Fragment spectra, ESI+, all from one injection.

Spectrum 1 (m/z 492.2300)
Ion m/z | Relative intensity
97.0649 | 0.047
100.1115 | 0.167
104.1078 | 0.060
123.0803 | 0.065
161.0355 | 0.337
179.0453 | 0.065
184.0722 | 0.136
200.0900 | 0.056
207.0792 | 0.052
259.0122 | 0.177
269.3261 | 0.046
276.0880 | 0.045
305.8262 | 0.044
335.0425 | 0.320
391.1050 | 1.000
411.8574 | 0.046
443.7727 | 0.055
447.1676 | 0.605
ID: By mass alone: 123.0803 C8H11O+, 100.1115 C6H14N+. Observed at 786 s.

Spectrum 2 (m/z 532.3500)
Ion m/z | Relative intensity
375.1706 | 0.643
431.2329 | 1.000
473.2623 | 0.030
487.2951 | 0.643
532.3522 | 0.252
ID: Formula candidates: C33H46N3O3+ (95% of fragment height). Observed at 1075 s.

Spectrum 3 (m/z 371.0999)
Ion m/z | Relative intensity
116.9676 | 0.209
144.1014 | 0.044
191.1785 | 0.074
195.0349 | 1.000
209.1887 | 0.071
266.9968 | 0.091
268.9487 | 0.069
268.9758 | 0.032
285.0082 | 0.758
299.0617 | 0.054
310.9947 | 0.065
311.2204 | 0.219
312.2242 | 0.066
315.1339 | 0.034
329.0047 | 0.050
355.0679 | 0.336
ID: Likely siloxane background ion. Estimated probability 0.95. Observed at 542 s.

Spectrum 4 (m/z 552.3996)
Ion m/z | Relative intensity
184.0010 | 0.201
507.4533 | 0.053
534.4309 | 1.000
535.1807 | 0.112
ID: Ion formula probably C28H59NO7P+. Some main peaks are unassigned, so the spectrum may be mixed. Observed at 1582 s.

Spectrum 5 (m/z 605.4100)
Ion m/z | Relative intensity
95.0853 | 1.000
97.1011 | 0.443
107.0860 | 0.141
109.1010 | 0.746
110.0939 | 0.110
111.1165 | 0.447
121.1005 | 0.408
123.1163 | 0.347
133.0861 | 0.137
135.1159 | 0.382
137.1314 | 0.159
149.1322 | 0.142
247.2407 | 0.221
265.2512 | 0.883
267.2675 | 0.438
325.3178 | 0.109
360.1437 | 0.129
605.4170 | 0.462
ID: By mass alone: 149.1322 C11H17+, 137.1314 C10H17+, 135.1159 C10H15+, 133.0861 C6H13O3+, 123.1163 C9H15+, 121.1005 C9H13+, 111.1165 C8H15+, 109.1010 C8H13+, 97.1011 C7H13+, 95.0853 C7H11+. Formula candidates: C32H58N2NaO7+ (81% of fragment height). Observed at 731 s.

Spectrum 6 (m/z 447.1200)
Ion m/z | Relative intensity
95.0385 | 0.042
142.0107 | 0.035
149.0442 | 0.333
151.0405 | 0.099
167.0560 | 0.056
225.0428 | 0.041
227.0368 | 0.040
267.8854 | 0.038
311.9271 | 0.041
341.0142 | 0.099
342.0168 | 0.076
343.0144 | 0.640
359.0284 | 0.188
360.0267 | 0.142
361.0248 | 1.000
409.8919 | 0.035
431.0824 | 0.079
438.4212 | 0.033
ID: By mass alone: 167.0560 C6H7N4O2+, 149.0442 C5H9O5+. Formula candidates: C21H23N2O7S+ (55% of fragment height). Observed at 1438 s.

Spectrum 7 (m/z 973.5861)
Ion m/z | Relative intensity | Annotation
263.0497 | 0.040 | 
319.0515 | 0.095 | C19H12O3P+
375.1154 | 0.495 | 
431.1938 | 0.456 | C17H37O8P2+
487.2891 | 1.000 | 
488.2062 | 0.032 | 
ID: Ion formula probably C58H87O8P2+. This scan alone may not settle the call. Estimated probability 0.58. Observed at 712 s.
Chance of each structure for C29H43O4P [2M+H]+: CC(C)(C)c1cc2c(c(C(C)(C)C)c1)OP(=O)(O)Oc1c(cc(C(C)(C)C)cc1C(C)(C)C)C2: 30%; none of these: 70%

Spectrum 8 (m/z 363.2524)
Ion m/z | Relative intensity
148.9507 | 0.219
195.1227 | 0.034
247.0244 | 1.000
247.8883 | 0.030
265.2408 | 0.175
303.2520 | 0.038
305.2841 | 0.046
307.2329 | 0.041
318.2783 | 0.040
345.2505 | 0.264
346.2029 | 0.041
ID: Ion formula probably C22H35O4+. This scan alone may not settle the call. Some main peaks are unassigned, so the spectrum may be mixed. Observed at 1499 s.

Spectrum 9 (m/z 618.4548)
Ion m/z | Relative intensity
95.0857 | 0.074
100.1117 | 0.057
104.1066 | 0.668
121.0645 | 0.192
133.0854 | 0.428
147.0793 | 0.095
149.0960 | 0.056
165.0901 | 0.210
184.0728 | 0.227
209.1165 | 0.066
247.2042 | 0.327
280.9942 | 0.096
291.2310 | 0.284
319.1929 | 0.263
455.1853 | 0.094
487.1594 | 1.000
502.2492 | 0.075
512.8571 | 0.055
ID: By mass alone: 149.0960 C10H13O+, 133.0854 C6H13O3+, 121.0645 C8H9O+, 104.1066 C5H14NO+, 100.1117 C6H14N+, 95.0857 C7H11+. Observed at 817 s.

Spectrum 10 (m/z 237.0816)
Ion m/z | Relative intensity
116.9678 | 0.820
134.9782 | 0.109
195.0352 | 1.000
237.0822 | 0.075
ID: Likely calcium adduct ion: CaC8H21O3S+. Estimated probability 0.93. Observed at 1374 s.

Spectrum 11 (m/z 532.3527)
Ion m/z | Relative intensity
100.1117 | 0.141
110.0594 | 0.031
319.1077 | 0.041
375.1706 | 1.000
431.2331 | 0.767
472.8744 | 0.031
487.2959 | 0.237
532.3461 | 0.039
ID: Losses from the precursor: C2H7N to 487.2959. By mass alone: 100.1117 C6H14N+. Observed at 1405 s.

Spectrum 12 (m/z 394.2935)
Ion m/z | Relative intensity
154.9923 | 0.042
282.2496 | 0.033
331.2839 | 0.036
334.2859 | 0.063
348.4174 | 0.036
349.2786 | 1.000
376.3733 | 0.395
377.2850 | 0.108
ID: Ion formula probably C23H40NO4+. Some main peaks are unassigned, so the spectrum may be mixed. Observed at 1271 s.

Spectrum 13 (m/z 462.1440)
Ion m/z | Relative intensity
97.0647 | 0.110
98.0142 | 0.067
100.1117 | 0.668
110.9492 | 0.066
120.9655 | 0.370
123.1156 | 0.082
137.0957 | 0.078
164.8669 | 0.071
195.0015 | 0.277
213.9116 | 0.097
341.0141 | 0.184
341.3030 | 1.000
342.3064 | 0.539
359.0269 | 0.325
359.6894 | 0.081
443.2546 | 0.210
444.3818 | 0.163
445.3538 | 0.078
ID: By mass alone: 137.0957 C9H13O+, 100.1117 C6H14N+, 97.0647 C6H9O+. Observed at 1291 s.

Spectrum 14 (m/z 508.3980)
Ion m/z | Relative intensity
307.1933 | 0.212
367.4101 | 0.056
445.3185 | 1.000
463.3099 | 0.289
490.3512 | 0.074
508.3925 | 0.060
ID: Formula candidates: C30H54NO5+ (31% of fragment height). Observed at 1304 s.

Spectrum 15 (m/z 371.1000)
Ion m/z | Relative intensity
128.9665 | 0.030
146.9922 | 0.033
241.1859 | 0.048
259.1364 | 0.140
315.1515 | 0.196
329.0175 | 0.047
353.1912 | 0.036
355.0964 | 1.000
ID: Likely siloxane background ion. This scan alone may not settle the call. Estimated probability 0.93. Observed at 608 s.

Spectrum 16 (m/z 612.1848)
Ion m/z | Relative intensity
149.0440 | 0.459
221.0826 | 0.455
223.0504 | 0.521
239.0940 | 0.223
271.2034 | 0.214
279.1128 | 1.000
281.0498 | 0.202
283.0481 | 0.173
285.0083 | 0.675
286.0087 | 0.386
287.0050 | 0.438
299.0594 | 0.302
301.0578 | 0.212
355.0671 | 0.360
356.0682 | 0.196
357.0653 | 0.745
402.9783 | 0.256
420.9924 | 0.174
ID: By mass alone: 149.0440 C5H9O5+. Observed at 736 s.

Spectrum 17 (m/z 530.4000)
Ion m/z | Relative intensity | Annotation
100.1113 | 0.137 | 
103.0386 | 0.943 | C4H7O3+
119.0854 | 0.162 | C9H11+
121.0645 | 0.269 | C8H9O+
133.0852 | 0.804 | 
157.0488 | 0.221 | C7H9O4+
165.0901 | 0.462 | C10H13O2+
177.1113 | 0.344 | 
203.1783 | 0.268 | C15H23+
209.1157 | 0.255 | C12H17O3+
247.2049 | 0.161 | C17H27O+
269.2234 | 0.165 | 
291.2305 | 0.647 | C19H31O2+
300.9084 | 0.309 | 
359.2050 | 0.939 | C18H31O7+ (loss of C11H25N)
389.2658 | 1.000 | 
485.3441 | 0.397 | C27H49O7+ (loss of C2H7N)
530.4015 | 0.624 | C29H56NO7+ (precursor)
ID: Ion formula probably C29H56NO7+. Estimated probability 0.78. Observed at 853 s.
Chance of each structure for C29H52O7 [M+NH4]+: CCCCCCCCCc1ccc(OCCOCCOCCOCCOCCOCCOCC)cc1: 7%; CCCCCCCCCCCc1ccc(OCCOCCOCCOCCOCCOCCO)cc1 (in silico): 3%; CC(C)OCCOCCOCCOCCOCCOCCOc1ccc(C(C)(C)CC(C)(C)C)cc1 (in silico): 3%; none of these: 87%

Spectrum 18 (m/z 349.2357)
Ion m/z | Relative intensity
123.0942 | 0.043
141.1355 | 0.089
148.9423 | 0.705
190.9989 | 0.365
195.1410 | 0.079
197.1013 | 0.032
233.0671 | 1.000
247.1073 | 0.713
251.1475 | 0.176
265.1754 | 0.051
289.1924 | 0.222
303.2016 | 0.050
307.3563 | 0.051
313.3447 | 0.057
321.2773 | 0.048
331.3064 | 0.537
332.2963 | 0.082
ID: The ion is C21H33O4+. This scan alone may not settle the call. Some main peaks are unassigned, so the spectrum may be mixed. Observed at 1263 s.

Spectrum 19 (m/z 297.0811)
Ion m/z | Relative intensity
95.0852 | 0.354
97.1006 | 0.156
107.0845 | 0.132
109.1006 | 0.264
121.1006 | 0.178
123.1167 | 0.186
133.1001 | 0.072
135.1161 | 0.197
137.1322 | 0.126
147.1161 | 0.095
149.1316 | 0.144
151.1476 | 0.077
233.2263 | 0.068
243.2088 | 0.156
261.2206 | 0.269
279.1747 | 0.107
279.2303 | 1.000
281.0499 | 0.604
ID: By mass alone: 95.0852 C7H11+. Observed at 819 s.

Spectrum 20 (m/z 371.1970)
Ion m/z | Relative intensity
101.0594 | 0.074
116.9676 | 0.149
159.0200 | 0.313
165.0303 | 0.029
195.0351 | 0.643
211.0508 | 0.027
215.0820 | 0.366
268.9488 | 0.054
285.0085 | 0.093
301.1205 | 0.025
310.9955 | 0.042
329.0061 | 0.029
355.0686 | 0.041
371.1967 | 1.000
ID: By mass alone: 101.0594 C5H9O2+. Formula candidates: C19H32O5P+ (54% of fragment height). Observed at 745 s.

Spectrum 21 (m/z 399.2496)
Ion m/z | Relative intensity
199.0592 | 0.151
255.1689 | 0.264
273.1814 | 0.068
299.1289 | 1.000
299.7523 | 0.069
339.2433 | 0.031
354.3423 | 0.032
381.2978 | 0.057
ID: The ion is C18H40O7P+. This scan alone may not settle the call. Some main peaks are unassigned, so the spectrum may be mixed. Observed at 1409 s.

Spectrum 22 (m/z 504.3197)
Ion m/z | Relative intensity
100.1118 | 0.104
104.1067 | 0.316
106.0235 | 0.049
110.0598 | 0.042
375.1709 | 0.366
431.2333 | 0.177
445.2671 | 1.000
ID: By mass alone: 104.1067 C5H14NO+, 100.1118 C6H14N+. Observed at 1124 s.

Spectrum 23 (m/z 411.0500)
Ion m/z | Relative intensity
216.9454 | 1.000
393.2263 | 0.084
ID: Formula candidates: C12H15N2O14+ (53% of fragment height). Observed at 1397 s.

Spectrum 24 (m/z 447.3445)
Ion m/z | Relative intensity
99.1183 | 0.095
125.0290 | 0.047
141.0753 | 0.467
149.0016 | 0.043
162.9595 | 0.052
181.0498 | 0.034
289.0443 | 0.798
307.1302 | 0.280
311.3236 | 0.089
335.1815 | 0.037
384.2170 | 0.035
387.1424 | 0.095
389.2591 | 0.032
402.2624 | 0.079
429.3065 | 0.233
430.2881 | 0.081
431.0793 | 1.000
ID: Ion formula probably C28H47O4+. Some main peaks are unassigned, so the spectrum may be mixed. Observed at 1294 s.

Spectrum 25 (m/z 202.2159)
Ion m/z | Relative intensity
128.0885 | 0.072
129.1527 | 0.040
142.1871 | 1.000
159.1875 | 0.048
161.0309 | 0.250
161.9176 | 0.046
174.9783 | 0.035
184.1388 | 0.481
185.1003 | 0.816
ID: Ion formula probably C12H28NO+. Some main peaks are unassigned, so the spectrum may be mixed. Observed at 1502 s.

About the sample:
Sample origin: Mus musculus
MS platform: LTQ Orbitrap Velos
Preparation in this study: MPLEx chloroform/methanol extraction of homogenized lung; lipid (organic) phase analyzed by LC-MS/MS on LTQ Orbitrap Velos, positive mode.
Material: lung
Time: 4 days
Treatment: mock infection (PBS)
Method: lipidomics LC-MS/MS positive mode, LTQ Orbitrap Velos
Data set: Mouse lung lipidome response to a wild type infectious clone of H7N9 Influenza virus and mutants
